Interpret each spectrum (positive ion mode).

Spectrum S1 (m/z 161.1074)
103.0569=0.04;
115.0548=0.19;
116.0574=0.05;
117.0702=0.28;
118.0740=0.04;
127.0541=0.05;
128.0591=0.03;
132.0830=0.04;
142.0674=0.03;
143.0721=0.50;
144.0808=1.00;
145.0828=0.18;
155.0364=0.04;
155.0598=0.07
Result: [M+H]+ of C10H12N2, probably Tryptamine, NCCc1c[nH]c2ccccc12. Class: Indoles and derivatives. Estimated probability 0.82. Retention 1.2 min.
Candidates for C10H12N2 [M+H]+, with the chance of each: Tryptamine, NCCc1c[nH]c2ccccc12, p=0.82; not listed, p=0.18

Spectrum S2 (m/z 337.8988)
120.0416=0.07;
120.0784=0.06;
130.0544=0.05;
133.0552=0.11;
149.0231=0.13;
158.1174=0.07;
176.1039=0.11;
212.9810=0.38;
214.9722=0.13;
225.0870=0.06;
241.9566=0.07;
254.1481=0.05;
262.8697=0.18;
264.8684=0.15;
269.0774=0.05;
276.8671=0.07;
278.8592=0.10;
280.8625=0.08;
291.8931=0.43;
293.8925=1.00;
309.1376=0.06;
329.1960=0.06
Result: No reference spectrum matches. No formula scored well. Losses from the precursor: CH2O2 to 291.8931. Retention 1.2 min.

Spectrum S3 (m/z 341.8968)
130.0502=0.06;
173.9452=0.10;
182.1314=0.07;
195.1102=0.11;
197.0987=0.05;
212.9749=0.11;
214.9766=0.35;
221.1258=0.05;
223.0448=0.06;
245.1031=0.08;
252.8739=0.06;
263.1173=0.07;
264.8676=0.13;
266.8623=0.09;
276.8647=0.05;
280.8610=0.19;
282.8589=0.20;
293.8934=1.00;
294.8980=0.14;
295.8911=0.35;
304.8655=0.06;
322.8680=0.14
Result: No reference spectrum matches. No formula scored well. Losses from the precursor: CH2O2 to 295.8911, CH4S to 293.8934. Low-mass fragments fit 130.0502 C5H8NO3+. Retention 1.3 min.

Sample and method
Organism listed for the study: Coral
Instrument: Q Exactive
Project: Coral Organelles
